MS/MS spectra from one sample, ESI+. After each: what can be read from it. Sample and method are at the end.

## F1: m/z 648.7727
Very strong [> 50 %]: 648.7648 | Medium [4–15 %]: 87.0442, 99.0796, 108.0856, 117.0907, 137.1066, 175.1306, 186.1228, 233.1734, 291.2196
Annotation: Small ions: 137.1066 C8H13N2+, 117.0907 C6H13O2+, 87.0442 C4H7O2+. RT = 514 s

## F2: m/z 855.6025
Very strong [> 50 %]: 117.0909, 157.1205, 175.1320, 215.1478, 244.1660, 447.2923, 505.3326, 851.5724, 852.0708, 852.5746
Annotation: Small ions: 117.0909 C6H13O2+. RT = 512 s

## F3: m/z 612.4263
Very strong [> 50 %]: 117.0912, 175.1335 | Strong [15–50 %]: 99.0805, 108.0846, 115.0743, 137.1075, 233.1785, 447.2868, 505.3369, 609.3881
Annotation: Small ions: 137.1075 C8H13N2+, 117.0912 C6H13O2+, 99.0805 C6H11O+. RT = 520 s

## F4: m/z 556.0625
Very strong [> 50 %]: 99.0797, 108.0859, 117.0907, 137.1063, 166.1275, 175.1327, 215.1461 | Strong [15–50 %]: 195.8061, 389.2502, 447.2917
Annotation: Small ions: 137.1063 C8H13N2+, 117.0907 C6H13O2+. RT = 519 s

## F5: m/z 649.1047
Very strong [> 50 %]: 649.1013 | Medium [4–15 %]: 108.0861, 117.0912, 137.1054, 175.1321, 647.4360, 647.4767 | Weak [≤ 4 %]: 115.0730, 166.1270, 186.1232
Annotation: Small ions: 117.0912 C6H13O2+. RT = 515 s

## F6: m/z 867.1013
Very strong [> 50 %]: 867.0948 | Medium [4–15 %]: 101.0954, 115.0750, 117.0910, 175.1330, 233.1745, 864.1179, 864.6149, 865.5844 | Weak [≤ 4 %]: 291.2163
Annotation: Small ions: 117.0910 C6H13O2+, 115.0750 C6H11O2+. RT = 511 s

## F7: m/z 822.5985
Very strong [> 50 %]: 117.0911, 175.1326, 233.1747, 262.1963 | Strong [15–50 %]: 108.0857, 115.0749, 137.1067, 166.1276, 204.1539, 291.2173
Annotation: Best ion formula, uncertain: C47H85NO8P+. RT = 518 s.
Peak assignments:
  115.0749 C6H11O2+
  117.0911 C6H13O2+
  175.1326 C9H19O3+
  233.1747 C12H25O4+
  291.2173 C18H29NO2+•

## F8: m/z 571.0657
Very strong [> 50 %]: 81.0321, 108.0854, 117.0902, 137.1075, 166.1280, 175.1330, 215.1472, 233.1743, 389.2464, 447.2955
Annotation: Small ions: 137.1075 C8H13N2+. RT = 516 s

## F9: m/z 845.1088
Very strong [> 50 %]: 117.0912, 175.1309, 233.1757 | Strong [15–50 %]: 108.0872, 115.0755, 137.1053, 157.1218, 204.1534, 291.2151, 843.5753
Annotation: Small ions: 157.1218 C9H17O2+, 117.0912 C6H13O2+, 115.0755 C6H11O2+. RT = 513 s

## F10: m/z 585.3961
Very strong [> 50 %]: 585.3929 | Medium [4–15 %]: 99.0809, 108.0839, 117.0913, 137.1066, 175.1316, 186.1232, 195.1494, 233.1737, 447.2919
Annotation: Small ions: 137.1066 C8H13N2+, 117.0913 C6H13O2+, 99.0809 C6H11O+. RT = 514 s

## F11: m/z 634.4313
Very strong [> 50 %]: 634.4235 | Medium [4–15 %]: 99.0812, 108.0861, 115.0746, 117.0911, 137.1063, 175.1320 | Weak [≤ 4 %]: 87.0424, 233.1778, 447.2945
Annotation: Small ions: 137.1063 C8H13N2+, 117.0911 C6H13O2+. RT = 517 s

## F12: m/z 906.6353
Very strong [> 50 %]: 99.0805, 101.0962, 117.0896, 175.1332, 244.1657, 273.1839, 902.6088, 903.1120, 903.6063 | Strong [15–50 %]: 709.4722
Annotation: Small ions: 101.0962 C6H13O+, 99.0805 C6H11O+. RT = 521 s

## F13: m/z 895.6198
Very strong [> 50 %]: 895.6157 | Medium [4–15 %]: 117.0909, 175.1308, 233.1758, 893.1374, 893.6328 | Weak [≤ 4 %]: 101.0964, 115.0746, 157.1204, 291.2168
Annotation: Small ions: 117.0909 C6H13O2+, 101.0964 C6H13O+. RT = 521 s

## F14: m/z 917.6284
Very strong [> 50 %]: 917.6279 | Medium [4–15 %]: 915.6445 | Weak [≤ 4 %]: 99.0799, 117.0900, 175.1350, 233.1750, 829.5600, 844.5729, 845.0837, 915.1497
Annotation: Unassigned. RT = 521 s

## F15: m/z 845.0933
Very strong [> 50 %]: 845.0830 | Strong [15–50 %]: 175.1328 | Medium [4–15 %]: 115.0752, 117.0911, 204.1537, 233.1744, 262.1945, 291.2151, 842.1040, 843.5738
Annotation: Small ions: 117.0911 C6H13O2+, 115.0752 C6H11O2+. RT = 514 s

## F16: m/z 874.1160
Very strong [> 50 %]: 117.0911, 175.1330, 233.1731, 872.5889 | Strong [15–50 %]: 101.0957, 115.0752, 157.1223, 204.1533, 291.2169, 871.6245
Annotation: Small ions: 157.1223 C9H17O2+, 117.0911 C6H13O2+, 115.0752 C6H11O2+, 101.0957 C6H13O+. RT = 524 s

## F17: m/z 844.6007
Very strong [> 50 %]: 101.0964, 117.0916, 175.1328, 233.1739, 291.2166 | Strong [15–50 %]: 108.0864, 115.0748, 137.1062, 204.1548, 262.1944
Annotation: Small ions: 101.0964 C6H13O+. RT = 514 s

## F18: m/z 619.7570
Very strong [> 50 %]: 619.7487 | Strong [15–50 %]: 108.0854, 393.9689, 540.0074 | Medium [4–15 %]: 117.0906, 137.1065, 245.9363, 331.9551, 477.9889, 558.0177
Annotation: Small ions: 137.1065 C8H13N2+, 117.0906 C6H13O2+. RT = 519 s

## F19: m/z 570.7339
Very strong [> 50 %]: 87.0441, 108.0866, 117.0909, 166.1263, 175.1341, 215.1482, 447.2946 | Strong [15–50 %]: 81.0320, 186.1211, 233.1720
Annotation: Small ions: 117.0909 C6H13O2+, 87.0441 C4H7O2+. RT = 515 s

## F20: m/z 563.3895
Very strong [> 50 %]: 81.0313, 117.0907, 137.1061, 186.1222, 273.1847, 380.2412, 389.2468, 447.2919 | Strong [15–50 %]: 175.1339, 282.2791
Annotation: Small ions: 117.0907 C6H13O2+. RT = 519 s

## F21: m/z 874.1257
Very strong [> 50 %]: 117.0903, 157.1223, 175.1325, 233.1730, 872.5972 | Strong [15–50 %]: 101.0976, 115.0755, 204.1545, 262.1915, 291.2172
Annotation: [M+Na]+ of C25H40N7O18P3S; a weak lead is Acetoacetyl-CoA, CC(=O)CC(=O)SCCNC(=O)CCNC(=O)C(O)C(C)(C)COP(=O)(O)OP(=O)(O)OCC1OC(n2cnc3c(N)ncnc32)C(O)C1OP(=O)(O)O or something close to it. A better scan would help confirm this. RT = 523 s.
Peak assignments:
  115.0755 C6H11O2+
  117.0903 C6H13O2+
  157.1223 C9H17O2+
  175.1325 C9H19O3+
  233.1730 C11H22N4Na+
Possible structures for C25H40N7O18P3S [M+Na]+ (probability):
  Acetoacetyl-CoA, CC(=O)CC(=O)SCCNC(=O)CCNC(=O)C(O)C(C)(C)COP(=O)(O)OP(=O)(O)OCC1OC(n2cnc3c(N)ncnc32)C(O)C1OP(=O)(O)O, p=0.27
  other, p=0.73

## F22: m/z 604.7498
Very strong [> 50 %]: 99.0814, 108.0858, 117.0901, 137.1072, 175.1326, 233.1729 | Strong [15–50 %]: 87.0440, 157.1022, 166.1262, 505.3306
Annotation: Small ions: 137.1072 C8H13N2+, 87.0440 C4H7O2+. RT = 521 s

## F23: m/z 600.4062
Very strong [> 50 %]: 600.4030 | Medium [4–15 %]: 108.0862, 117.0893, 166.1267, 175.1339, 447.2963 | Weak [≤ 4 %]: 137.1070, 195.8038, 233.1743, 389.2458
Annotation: Small ions: 137.1070 C8H13N2+. RT = 511 s

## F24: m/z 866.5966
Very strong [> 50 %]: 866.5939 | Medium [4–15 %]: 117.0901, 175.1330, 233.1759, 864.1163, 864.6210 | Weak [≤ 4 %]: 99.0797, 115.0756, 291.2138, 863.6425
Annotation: Small ions: 115.0756 C6H11O2+. RT = 512 s

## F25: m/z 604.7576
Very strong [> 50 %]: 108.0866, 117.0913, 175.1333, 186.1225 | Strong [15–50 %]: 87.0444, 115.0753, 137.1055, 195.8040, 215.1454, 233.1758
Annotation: Small ions: 117.0913 C6H13O2+, 115.0753 C6H11O2+, 87.0444 C4H7O2+. RT = 519 s

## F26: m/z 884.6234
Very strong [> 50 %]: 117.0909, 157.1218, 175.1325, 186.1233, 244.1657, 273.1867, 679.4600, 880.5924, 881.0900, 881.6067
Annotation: Small ions: 157.1218 C9H17O2+, 117.0909 C6H13O2+. RT = 524 s

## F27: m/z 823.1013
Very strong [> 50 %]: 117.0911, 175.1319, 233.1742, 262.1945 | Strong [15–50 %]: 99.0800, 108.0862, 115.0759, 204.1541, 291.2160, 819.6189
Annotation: Small ions: 117.0911 C6H13O2+, 99.0800 C6H11O+. RT = 515 s

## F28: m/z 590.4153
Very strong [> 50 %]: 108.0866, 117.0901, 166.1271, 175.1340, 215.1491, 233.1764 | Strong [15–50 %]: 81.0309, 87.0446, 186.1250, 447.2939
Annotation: Small ions: 87.0446 C4H7O2+. RT = 524 s

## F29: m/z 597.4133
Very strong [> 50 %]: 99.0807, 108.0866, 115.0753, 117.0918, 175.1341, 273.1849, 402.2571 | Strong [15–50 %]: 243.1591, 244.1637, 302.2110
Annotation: Small ions: 115.0753 C6H11O2+, 99.0807 C6H11O+. RT = 524 s

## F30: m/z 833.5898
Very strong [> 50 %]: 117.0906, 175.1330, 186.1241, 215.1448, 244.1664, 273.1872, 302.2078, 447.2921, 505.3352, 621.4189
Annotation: Small ions: 117.0906 C6H13O2+. RT = 515 s

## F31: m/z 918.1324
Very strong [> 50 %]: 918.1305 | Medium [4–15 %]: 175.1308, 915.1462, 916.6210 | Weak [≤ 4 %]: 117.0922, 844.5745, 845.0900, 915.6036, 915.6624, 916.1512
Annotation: No annotation. RT = 518 s

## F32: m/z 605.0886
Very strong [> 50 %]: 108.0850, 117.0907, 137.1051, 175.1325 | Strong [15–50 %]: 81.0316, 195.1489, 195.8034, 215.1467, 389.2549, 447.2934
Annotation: Small ions: 117.0907 C6H13O2+. RT = 521 s

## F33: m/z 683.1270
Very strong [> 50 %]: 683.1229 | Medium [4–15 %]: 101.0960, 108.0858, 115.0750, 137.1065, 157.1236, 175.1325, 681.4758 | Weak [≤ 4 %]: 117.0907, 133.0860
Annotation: Small ions: 137.1065 C8H13N2+, 133.0860 C6H13O3+, 117.0907 C6H13O2+, 115.0750 C6H11O2+, 101.0960 C6H13O+. Often a marker: 133.0860 (polyethylene glycol unit); isomers are possible. RT = 523 s

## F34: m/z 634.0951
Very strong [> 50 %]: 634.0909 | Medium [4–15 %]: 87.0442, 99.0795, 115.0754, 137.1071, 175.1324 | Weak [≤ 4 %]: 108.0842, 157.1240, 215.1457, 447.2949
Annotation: Small ions: 137.1071 C8H13N2+, 115.0754 C6H11O2+, 87.0442 C4H7O2+. RT = 518 s
